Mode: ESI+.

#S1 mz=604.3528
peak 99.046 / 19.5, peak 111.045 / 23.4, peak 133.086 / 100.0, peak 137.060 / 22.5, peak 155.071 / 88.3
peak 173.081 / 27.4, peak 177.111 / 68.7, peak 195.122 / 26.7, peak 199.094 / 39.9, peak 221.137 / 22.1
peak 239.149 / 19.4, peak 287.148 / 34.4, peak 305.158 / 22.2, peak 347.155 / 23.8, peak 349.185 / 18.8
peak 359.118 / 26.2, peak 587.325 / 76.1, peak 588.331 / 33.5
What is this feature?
Ion C26H54NO14+, likely [M+NH4]+ of C26H50O14; structure open. Confidence 0.73. RT = 3.7 min.
Fragment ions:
111.045 C6H7O2+
133.086 C6H13O3+
137.060 C8H9O2+
155.071 C8H11O3+
173.081 C8H13O4+
177.111 C8H17O4+
195.122 C8H19O5+
239.149 C10H23O6+
287.148 C14H23O6+
305.158 C14H25O7+
347.155 C12H27O11+
359.118 C12H23O12+
587.325 C26H51O14+

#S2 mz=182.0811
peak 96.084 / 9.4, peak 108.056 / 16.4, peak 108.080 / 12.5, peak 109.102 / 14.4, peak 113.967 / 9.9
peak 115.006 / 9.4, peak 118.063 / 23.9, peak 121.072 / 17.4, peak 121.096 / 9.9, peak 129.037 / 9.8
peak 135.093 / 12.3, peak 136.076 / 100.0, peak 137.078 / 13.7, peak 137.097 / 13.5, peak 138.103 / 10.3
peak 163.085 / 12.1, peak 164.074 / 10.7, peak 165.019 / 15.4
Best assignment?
Ion C9H12NO3+, likely [M+H]+ of C9H11NO3; structure open. Confidence 0.80. RT = 3.6 min.
Fragment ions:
108.056 C7H8O+•
108.080 C7H10N+
136.076 C8H10NO+

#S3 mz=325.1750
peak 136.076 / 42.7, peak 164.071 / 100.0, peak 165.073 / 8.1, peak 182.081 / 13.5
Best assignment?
Tentative composition C16H25N2O5+. This spectrum alone may not be enough to confirm it. Confidence 0.72. RT = 3.6 min.
Fragment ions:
136.076 C8H10NO+
164.071 C9H10NO2+
182.081 C9H12NO3+

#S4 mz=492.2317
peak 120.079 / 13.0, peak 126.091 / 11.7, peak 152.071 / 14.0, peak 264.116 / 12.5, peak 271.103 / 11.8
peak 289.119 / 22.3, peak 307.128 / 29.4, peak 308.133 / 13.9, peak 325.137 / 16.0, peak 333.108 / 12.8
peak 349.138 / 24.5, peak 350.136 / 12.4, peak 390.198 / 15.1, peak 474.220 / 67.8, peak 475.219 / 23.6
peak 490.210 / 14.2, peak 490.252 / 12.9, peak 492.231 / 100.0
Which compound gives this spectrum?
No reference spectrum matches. Tentative formulas, best first: C26H39NO4PS+, score 0.09. Low-mass fragments fit 152.071 C8H10NO2+. RT = 4.0 min

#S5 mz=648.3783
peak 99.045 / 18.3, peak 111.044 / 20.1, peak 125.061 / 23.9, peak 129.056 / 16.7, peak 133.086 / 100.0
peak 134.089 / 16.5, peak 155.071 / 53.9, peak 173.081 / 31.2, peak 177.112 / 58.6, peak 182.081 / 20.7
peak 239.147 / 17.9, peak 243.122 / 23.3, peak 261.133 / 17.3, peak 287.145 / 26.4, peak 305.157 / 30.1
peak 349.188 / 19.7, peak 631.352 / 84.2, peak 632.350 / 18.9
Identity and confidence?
Tentative composition C28H58NO15+. Confidence 0.78. RT = 3.9 min.
Fragment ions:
99.045 C5H7O2+
111.044 C6H7O2+
129.056 C6H9O3+
133.086 C6H13O3+
155.071 C8H11O3+
173.081 C8H13O4+
177.112 C8H17O4+
182.081 C9H12NO3+
243.122 C12H19O5+
261.133 C12H21O6+
349.188 C19H27NO5+•
631.352 C28H55O15+
632.350 C27H54NO15+

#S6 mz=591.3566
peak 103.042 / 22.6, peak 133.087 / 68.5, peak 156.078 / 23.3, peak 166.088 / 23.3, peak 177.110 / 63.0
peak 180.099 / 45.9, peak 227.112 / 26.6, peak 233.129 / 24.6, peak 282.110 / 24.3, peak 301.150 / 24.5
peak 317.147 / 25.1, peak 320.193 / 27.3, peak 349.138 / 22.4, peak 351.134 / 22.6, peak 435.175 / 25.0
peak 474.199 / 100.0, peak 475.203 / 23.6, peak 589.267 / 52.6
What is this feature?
Tentative composition C26H55O14+. This scan alone may not settle the call. RT = 3.9 min

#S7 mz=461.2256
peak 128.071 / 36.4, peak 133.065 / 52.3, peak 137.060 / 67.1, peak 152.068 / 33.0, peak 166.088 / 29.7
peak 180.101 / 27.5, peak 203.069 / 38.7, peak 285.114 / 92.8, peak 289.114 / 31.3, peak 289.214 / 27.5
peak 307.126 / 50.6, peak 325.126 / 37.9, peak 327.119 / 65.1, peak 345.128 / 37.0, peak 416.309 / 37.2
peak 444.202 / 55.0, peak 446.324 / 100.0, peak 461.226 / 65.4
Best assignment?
Tentative composition C24H33N2O7+. This scan alone may not settle the call. Confidence 0.77. RT = 4.0 min.
Fragment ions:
128.071 C6H10NO2+
133.065 C9H9O+
137.060 C8H9O2+
180.101 C10H14NO2+
203.069 C12H11O3+
285.114 C17H17O4+
289.114 C12H19NO7+•
325.126 C16H21O7+
327.119 C14H19N2O7+
444.202 C24H30NO7+
461.226 precursor

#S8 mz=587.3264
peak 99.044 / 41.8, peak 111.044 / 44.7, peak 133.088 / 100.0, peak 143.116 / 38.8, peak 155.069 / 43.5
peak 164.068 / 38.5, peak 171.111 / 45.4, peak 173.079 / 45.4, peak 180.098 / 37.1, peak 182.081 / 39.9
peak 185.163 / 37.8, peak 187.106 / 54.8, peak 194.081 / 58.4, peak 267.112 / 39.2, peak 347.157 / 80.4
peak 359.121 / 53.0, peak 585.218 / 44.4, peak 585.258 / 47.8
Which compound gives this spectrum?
Tentative composition C26H51O14+. This ion alone may not settle the call. Some main peaks are unassigned, so the spectrum may be mixed. RT = 3.7 min

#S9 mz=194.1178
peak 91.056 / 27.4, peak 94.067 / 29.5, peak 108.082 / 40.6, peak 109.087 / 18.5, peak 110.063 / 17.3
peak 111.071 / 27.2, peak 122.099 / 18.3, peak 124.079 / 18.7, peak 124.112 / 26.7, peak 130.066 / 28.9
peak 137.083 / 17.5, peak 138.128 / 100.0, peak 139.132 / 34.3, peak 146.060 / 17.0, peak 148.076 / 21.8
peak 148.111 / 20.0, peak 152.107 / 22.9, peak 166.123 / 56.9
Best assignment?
Tentative composition C11H16NO2+. RT = 3.8 min

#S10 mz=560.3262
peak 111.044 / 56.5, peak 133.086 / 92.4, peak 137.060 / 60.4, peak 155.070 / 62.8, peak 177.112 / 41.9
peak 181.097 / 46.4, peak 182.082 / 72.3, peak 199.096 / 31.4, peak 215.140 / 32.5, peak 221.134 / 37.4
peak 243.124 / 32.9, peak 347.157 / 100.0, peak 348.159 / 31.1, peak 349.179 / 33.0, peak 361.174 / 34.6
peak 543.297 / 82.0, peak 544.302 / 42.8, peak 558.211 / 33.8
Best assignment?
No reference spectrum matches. Formula: undetermined. Low-mass fragments fit 133.086 C6H13O3+, 111.044 C6H7O2+. Commonly read as 133.086 (polyethylene glycol unit), though other structures fit. RT = 3.6 min

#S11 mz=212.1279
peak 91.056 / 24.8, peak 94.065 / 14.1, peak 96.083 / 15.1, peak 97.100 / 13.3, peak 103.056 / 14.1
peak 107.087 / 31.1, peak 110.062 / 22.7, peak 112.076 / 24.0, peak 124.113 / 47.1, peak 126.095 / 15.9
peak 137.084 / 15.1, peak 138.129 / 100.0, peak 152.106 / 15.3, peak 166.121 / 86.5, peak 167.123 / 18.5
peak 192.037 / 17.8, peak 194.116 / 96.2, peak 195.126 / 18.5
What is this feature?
The ion is C11H18NO3+. This scan alone may not settle the call. RT = 3.8 min

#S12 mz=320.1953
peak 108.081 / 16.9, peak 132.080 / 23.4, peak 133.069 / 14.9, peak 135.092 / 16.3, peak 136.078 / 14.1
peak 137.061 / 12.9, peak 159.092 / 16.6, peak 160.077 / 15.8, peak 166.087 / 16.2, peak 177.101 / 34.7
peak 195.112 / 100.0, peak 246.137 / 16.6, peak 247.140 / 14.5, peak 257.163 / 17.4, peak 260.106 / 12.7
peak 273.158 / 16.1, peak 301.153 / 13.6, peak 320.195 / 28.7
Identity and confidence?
Ion C17H26N3O3+, likely [M+H]+ of C17H25N3O3; structure open. This scan alone may not settle the call. Confidence 0.74. RT = 3.9 min.
Fragment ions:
108.081 C7H10N+
132.080 C9H10N+
135.092 C8H11N2+
159.092 C10H11N2+
195.112 C10H15N2O2+
246.137 C14H18N2O2+•
257.163 C16H21N2O+
320.195 precursor

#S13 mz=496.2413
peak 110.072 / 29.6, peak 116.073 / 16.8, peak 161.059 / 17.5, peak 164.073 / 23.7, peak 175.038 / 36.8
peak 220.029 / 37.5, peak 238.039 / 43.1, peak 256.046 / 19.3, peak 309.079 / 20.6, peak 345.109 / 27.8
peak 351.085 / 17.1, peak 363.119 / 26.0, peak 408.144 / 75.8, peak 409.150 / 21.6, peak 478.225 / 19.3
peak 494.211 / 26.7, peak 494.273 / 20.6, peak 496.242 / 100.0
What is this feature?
Tentative composition C27H34N3O6+. This scan alone may not settle the call. Confidence 0.67. RT = 3.7 min.
Fragment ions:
110.072 C5H8N3+
161.059 C10H9O2+
175.038 C10H7O3+
345.109 C17H17N2O6+
351.085 C20H15O6+
363.119 C20H17N3O4+•
408.144 C23H22NO6+
496.242 precursor

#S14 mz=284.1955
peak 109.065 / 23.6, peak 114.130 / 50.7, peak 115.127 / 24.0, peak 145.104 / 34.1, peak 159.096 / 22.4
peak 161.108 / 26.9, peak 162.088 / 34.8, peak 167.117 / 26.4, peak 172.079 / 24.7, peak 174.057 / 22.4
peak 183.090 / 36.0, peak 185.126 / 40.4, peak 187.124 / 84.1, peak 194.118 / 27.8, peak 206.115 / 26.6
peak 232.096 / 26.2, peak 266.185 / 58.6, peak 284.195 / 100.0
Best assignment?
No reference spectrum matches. Formula: undetermined. Neutral losses: H2O to 266.185. Low-mass fragments fit 109.065 C7H9O+. RT = 3.9 min

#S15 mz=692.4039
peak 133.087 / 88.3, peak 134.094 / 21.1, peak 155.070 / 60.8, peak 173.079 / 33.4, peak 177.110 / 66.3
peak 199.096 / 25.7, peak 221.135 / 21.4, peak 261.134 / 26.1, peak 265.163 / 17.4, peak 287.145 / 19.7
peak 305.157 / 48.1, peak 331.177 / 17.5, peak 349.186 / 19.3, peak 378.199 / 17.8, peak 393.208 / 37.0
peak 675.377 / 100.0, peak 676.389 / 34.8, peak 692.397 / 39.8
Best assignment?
Ion C30H62NO16+, likely [M+NH4]+ of C30H58O16; structure open. This scan alone may not settle the call. Confidence 0.84. RT = 4.0 min.
Fragment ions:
133.087 C6H13O3+
155.070 C8H11O3+
199.096 C10H15O4+
261.134 C12H21O6+
265.163 C12H25O6+
331.177 C19H25NO4+•
349.186 C16H29O8+
378.199 C28H26O+•
675.377 C30H59O16+
Structure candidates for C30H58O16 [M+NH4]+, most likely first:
OCCOCCOCCOCCOCCOCCOC1COC2C(OCCOCCOCCOCCOCCOCCO)COC12 (in silico), p=0.07
O=C(O)CCCCC(=O)OCCOCCOCCOCCOCCOCCOCCOCCOCCOCCOCCOCCO, p=0.03
O=C(CCCCC(=O)OCCOCCOCCOCCOCCOCCO)OCCOCCOCCOCCOCCOCCO (in silico), p=0.03
other, p=0.87

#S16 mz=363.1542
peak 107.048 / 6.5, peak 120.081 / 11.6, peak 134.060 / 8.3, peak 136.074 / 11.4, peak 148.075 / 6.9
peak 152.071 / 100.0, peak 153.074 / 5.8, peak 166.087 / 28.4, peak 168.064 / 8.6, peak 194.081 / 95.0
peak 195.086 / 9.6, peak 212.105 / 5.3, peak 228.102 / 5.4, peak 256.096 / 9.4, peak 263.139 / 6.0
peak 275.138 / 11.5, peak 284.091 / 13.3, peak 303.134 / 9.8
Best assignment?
Ion C18H23N2O6+, likely [M+H]+ of C18H22N2O6; structure open. Confidence 0.76. RT = 3.7 min.
Fragment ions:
107.048 C7H7O+
120.081 C8H10N+
134.060 C8H8NO+
148.075 C9H10NO+
152.071 C8H10NO2+
166.087 C9H12NO2+
194.081 C10H12NO3+
228.102 C14H14NO2+
256.096 C15H14NO3+
263.139 C14H19N2O3+
275.138 C15H19N2O3+
284.091 C16H14NO4+
303.134 C16H19N2O4+

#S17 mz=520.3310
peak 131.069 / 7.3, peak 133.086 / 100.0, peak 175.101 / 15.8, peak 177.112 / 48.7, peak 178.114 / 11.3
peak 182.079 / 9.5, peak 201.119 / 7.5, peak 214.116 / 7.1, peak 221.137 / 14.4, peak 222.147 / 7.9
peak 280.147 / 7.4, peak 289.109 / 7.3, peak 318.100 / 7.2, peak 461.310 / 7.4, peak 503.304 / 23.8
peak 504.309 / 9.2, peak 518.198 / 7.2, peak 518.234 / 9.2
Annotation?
Likely undecaethylene glycol, OCCOCCOCCOCCOCCOCCOCCOCCOCCOCCOCCO (C22H46O12, [M+NH4]+). Class: Organooxygen compounds. Confidence 0.83. RT = 3.6 min.
Fragment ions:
133.086 C6H13O3+ from *CCOCCOCCO
177.112 C8H17O4+ from *CCOCCOCCOCCO
222.147 C13H20NO2+
503.304 C22H47O12+
Structure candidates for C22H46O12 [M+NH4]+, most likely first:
undecaethylene glycol, OCCOCCOCCOCCOCCOCCOCCOCCOCCOCCOCCO, p=0.83
CCOC(O)COCCOCCOCCOCCOCCOCCOCCOCCOCCO, p=0.06
other, p=0.11

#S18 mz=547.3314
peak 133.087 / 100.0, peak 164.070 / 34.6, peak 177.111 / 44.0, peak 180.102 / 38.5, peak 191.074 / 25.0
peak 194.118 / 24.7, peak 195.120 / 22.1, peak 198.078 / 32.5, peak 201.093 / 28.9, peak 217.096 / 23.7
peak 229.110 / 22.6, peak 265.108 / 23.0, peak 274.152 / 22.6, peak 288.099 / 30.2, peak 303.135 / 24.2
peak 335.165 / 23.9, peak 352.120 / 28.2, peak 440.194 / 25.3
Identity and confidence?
Tentative composition C24H51O13+. This scan alone may not settle the call. Some main peaks are unassigned, so the spectrum may be mixed. RT = 3.8 min

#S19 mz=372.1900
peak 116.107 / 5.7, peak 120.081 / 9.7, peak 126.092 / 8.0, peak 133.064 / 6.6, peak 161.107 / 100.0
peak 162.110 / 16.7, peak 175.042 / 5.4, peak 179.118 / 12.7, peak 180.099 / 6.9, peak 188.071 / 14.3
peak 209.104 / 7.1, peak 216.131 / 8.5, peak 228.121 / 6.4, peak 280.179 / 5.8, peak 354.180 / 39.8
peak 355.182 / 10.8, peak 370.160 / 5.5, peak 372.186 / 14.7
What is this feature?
Ion C20H26N3O4+, likely [M+H]+ of C20H25N3O4; structure open. Confidence 0.82. RT = 3.9 min.
Fragment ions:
116.107 C6H14NO+
120.081 C8H10N+
126.092 C7H12NO+
161.107 C10H13N2+
179.118 C10H15N2O+
188.071 C11H10NO2+
354.180 C20H24N3O3+

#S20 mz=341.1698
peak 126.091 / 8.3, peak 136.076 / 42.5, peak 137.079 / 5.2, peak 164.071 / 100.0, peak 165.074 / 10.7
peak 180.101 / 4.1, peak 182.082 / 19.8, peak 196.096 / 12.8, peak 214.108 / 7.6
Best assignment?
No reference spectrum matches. Tentative formulas, best first: C16H25N2O6+, score 0.39. Low-mass fragments fit 136.076 C8H10NO+. Commonly read as 136.076 (tyrosine immonium), though other structures fit. RT = 3.8 min

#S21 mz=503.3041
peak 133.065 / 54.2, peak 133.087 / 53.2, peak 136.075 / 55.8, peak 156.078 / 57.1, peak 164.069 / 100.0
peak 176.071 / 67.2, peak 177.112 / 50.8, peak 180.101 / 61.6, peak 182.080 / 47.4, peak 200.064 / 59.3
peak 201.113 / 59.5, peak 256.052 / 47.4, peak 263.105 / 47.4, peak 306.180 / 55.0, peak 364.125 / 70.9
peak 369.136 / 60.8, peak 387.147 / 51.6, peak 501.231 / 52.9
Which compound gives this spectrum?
The ion is C22H47O12+. This scan alone may not settle the call. Some main peaks are unassigned, so the spectrum may be mixed. RT = 3.7 min

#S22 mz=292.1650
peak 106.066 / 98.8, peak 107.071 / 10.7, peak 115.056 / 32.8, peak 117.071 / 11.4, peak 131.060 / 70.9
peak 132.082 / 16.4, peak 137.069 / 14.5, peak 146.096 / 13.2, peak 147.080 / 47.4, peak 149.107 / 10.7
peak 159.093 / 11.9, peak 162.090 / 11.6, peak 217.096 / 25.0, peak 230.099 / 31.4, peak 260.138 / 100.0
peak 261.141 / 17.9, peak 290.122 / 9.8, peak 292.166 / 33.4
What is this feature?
Tentative composition C15H22N3O3+. RT = 3.6 min

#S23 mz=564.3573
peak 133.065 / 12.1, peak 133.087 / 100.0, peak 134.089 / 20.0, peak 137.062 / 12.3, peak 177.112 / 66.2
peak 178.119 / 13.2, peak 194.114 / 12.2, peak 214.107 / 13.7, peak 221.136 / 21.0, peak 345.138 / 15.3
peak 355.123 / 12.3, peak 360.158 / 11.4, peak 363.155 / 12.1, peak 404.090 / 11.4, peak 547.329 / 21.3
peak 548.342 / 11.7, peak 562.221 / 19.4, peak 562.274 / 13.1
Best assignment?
The ion is C24H54NO13+. RT = 3.8 min

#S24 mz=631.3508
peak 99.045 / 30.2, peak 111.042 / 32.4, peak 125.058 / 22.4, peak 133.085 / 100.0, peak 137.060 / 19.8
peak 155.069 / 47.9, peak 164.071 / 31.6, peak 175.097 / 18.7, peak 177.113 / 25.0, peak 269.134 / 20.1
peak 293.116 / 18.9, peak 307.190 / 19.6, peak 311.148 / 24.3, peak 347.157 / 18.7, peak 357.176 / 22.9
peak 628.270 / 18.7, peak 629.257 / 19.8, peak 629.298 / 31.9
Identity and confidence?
The ion is C28H55O15+. This ion alone may not settle the call. RT = 3.9 min

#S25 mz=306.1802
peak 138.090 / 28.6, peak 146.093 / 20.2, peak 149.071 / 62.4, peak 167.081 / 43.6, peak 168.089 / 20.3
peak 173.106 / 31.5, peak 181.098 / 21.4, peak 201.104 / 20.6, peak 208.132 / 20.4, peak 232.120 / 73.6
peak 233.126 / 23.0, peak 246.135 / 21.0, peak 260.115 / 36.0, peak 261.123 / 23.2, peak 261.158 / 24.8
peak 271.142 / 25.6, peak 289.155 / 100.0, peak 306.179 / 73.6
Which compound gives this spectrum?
Tentative composition C16H24N3O3+. This scan alone may not settle the call. Confidence 0.84. RT = 3.7 min.
Fragment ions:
146.093 C5H12N3O2+
149.071 C8H9N2O+
167.081 C8H11N2O2+
168.089 C8H12N2O2+•
181.098 C9H13N2O2+
208.132 C12H18NO2+
232.120 C13H16N2O2+•
246.135 C14H18N2O2+•
260.115 C14H16N2O3+•
261.123 C14H17N2O3+
261.158 C15H21N2O2+
289.155 C16H21N2O3+
306.179 precursor

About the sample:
Source: Homo sapiens
Instrument: maXis
Preparation in this study: 2013 protocol into aqueous and organic fractions; UPLC-QTOF MS on a maXis instrument.
Material: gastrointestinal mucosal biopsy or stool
Method: aqueous extract, maXis
Study: Human dataset
MassIVE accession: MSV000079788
